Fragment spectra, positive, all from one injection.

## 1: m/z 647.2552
strong (>30%): 647.2553 [C24H50NaO14P2+ precursor] 299.2574 [C18H35O3+] 349.0054 256.9597 330.9952
medium (5-30%): 176.9926 [C3H7NaO5P+] 493.2539 269.0393 195.0046 300.2613 629.2448 [C24H48NaO13P2+] 401.2117 423.0429 475.2479 251.0261 238.9471 [C3H6NaO7P2+] 437.1913 350.0091 274.9689 270.9375 494.2601 419.2166 630.2464 243.2348 [C15H31O2+]
weak (<5%): 137.1324 [C10H17+] 351.0062 236.9425 397.0094 331.9942 556.2482 109.0798 78.0433 226.1509 346.9726 201.1228 311.2529
Annotation?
Likely formula C24H50O14P2 ([M+Na]+, ion C24H50NaO14P2+). Elutes at 6.0 min.
Chance of each structure for C24H50O14P2 [M+Na]+: 7% CCC(C)CCCCCCCCCCC(=O)OCC(O)COP(=O)(O)OCC(O)COP(=O)(O)OCC(O)CO (in silico); 3% CCCCCCCCCCCCCCC(=O)OCC(O)COP(=O)(O)OCC(O)COP(=O)(O)OCC(O)CO (in silico); 90% something else

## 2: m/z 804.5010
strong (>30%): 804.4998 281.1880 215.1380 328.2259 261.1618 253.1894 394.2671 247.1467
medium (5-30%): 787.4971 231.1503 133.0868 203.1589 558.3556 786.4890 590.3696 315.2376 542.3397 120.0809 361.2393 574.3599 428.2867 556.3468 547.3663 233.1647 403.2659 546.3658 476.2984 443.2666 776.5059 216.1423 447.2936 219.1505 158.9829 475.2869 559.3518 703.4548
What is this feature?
Precursor loses H2O to 786.4890, CO to 776.5059. Elutes at 6.7 min.

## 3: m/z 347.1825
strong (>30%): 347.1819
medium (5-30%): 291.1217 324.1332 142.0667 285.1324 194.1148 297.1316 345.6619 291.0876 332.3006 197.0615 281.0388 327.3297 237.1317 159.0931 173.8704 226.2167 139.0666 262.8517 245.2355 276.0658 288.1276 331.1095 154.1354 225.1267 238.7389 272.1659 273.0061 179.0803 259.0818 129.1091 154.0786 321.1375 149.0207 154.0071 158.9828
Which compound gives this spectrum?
Tentative composition C18H28NaO5+. This ion alone may not settle the call. Much of the strong signal is not assigned to this ion. Elutes at 6.4 min.

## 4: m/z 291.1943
strong (>30%): 249.1833 [C16H25O2+]
medium (5-30%): 250.1871 233.1547 [C15H21O2+] 239.1537 133.0661 [C9H9O+] 113.9622 141.0780 151.1148 202.8347 145.0652 [C10H9O+] 186.1093 202.0513 111.0778 175.1439 98.0960 217.1546 225.1595 109.0690 211.1422 274.1338 216.0839 187.1455 194.2228 109.1015 [C8H13+] 137.8410 205.1600 [C14H21O+] 232.1751 147.0423 [C9H7O2+] 191.1136 105.0670 148.1097 149.0959 [C10H13O+] 156.0340 197.0531 220.0732 115.0662
What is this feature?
Tentative composition C18H27O3+. Elutes at 6.5 min.

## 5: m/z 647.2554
strong (>30%): 647.2561 [C24H50NaO14P2+ precursor] 299.2574 [C18H35O3+] 349.0041 330.9949 269.0381
medium (5-30%): 176.9911 [C3H7NaO5P+] 195.0019 [C3H9NaO6P+] 256.9580 493.2503 300.2612 419.2167 401.2078 [C18H35NaO6P+] 555.2090 251.0280 423.0416 301.2624 292.9661 312.9852 95.0869 [C7H11+] 270.0449 573.2129 494.2508 475.2434 293.9637
weak (<5%): 629.2477 [C24H48NaO13P2+] 339.2478 437.1865 274.9660 257.9631 109.1138 331.9993 302.9781 402.2099 178.9978 405.0323 [C9H20NaO12P2+] 238.9464
What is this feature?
Likely formula C24H50O14P2 ([M+Na]+, ion C24H50NaO14P2+). Elutes at 6.0 min.
Chance of each structure for C24H50O14P2 [M+Na]+: 7% CCC(C)CCCCCCCCCCC(=O)OCC(O)COP(=O)(O)OCC(O)COP(=O)(O)OCC(O)CO (in silico); 3% CCCCCCCCCCCCCCC(=O)OCC(O)COP(=O)(O)OCC(O)COP(=O)(O)OCC(O)CO (in silico); 90% something else

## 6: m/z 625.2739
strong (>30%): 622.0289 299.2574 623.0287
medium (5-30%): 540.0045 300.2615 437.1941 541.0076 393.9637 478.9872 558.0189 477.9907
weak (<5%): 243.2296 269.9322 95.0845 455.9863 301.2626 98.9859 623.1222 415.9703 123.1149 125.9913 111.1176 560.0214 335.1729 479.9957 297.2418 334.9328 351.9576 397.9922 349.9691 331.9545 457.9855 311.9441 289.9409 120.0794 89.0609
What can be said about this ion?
Likely formula C24H50O14P2 ([M+H]+, ion C24H51O14P2+). Much of the strong signal is not assigned to this ion. Elutes at 5.9 min.

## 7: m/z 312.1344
strong (>30%): 266.1284 [C16H16N3O+] 185.0723 [C11H9N2O+] 167.0632 248.1205 [C16H14N3+] 186.0733 195.0545 [C12H7N2O+] 140.0490 [C10H6N+] 168.0620 213.0669 [C12H9N2O2+]
medium (5-30%): 135.1148 267.1318 166.0526 121.9710 295.1990 84.9634 218.1167 [C13H16NO2+] 295.0829 131.8742 191.0753 193.1192 269.1053 185.1102 87.0409 163.1123 [C11H15O+] 207.0865 224.0485 121.1011 [C9H13+] 181.1158 203.9433 127.9525 119.0839 [C9H11+] 122.1072 150.9342 152.1528 162.1262 266.0521
What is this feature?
Likely formula C17H17N3O3 ([M+H]+, ion C17H18N3O3+). Elutes at 5.7 min.
Chance of each structure for C17H17N3O3 [M+H]+: 15% CC(C)C(NC(=O)c1cc2c(cn1)[nH]c1ccccc12)C(=O)O; 85% something else

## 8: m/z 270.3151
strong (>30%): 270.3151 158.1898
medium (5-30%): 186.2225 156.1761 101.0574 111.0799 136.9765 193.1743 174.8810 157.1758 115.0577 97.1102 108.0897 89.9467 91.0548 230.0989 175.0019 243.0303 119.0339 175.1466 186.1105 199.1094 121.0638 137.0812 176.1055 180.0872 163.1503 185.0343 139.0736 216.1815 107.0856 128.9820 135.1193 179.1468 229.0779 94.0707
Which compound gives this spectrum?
Tentative composition C18H40N+. Elutes at 6.2 min.

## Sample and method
Source given for the study: environmental samples
Mass spectrometer: maXis
Preparation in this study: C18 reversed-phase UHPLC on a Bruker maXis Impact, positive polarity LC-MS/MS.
Setting: cave
Material: bacterial isolate
Dataset: Cave Bacteria Metabolic Profiling
